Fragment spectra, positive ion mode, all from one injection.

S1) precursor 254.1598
87.0440 = 10 "C4H7O2+"
152.0564 = 100 "C5H6N5O+"
162.0905 = 13
180.0646 = 8
195.1122 = 12 "C10H15N2O2+ (loss of CH5N3)"
208.0611 = 11
226.0705 = 10
236.0562 = 15
236.0912 = 19
236.1276 = 16 "C11H16N4O2+•"
Call: Ion formula probably C11H20N5O2+. This scan alone may not settle the call. Confidence 0.63. Retention time: 0.5 min.
Structure candidates for C11H19N5O2 [M+H]+, most likely first: Verpacamide A, NC(N)=NCCCC1NC(=O)C2CCCN2C1=O 0.32; none of these 0.68

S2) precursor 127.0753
79.0543 = 21 "C6H7+ (loss of CH4O2)"
81.0336 = 30 "C5H5O+ (loss of C2H6O)"
81.0699 = 72 "C6H9+ (loss of CH2O2)"
83.0492 = 34 "C5H7O+ (loss of C2H4O)"
85.0284 = 100 "C4H5O2+ (loss of C3H6)"
85.0648 = 21 "C5H9O+ (loss of C2H2O)"
109.0283 = 35
109.0647 = 21 "C7H9O+ (loss of H2O)"
110.0235 = 7
127.0751 = 49 "C7H11O2+ (precursor)"
Call: C7H11O2+; most likely C7H10O2 as [M+H]+. No structure assigned. Confidence 0.80. Retention time: 0.5 min.
Structure candidates for C7H10O2 [M+H]+, most likely first: 2-oxohept-3-enal, CCCC=CC(=O)C=O 0.09; 5-propylfuran-3-one, CCCC1=CC(=O)CO1 0.06; 2-propylbut-2-enedial, CCCC(C=O)=CC=O 0.04; 4-oxohept-2-enal, CCCC(=O)C=CC=O 0.04; none of these 0.77

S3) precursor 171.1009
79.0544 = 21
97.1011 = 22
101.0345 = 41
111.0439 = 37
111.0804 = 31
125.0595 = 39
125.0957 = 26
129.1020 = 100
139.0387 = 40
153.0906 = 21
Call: Mass differences fit H2O to 153.0906, C2H6O to 125.0595, C2H4O2 to 111.0804, C2H2O3 to 97.1011. Low-mass fragments fit 125.0595 C7H9O2+, 111.0804 C7H11O+, 111.0439 C6H7O2+, 101.0345 C3H5N2O2+, 97.1011 C7H13+, 79.0544 C6H7+. Retention time: 0.6 min.

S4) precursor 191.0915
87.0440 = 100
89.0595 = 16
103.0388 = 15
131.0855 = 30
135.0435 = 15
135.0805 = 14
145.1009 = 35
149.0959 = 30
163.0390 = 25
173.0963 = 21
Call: Composition C8H15O5+; not identified further. This scan alone may not settle the call. Retention time: 0.6 min.

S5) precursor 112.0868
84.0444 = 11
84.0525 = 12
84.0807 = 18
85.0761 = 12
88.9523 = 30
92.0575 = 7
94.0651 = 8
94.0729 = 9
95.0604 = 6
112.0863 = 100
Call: C5H10N3+; most likely C5H9N3 as [M+H]+. No structure assigned. Retention time: 0.6 min.

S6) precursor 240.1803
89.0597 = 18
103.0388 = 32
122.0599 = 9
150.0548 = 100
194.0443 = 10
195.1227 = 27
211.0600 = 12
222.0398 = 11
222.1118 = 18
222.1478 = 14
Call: Composition C10H26NO5+; not identified further. This scan alone may not settle the call. Retention time: 0.6 min.

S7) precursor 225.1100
95.0490 = 6 "C6H7O+"
99.0441 = 7 "C5H7O2+"
137.0593 = 5 "C8H9O2+ (loss of C2H9NaO2)"
139.0748 = 5 "C8H11O2+ (loss of C2H7NaO2)"
165.0905 = 5 "C10H13O2+ (loss of H5NaO2)"
167.0701 = 13
179.0692 = 7
179.1058 = 6
207.1013 = 5
225.1093 = 100 "C10H18NaO4+ (precursor)"
Call: C10H18NaO4+; most likely C10H18O4 as [M+Na]+. No structure assigned. This scan alone may not settle the call. Confidence 0.72. Retention time: 0.6 min.

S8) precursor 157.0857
87.0440 = 4 "C4H7O2+ (loss of C4H6O)"
93.0698 = 2
97.0284 = 7 "C5H5O2+ (loss of C3H8O)"
97.0647 = 100 "C6H9O+ (loss of C2H4O2)"
111.0441 = 2
111.0803 = 16 "C7H11O+ (loss of CH2O2)"
129.0180 = 3
133.0492 = 5
139.0751 = 17 "C8H11O2+ (loss of H2O)"
157.0856 = 15 "C8H13O3+ (precursor)"
Call: Composition C8H13O3+; not identified further. This scan alone may not settle the call. Confidence 0.98. Retention time: 0.7 min.

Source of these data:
Organism listed for the study: Homo sapiens
Instrument: Q Exactive
Extract: ethanol
Material: surface swab
Setting: house
Dataset: Homechem LCMS data
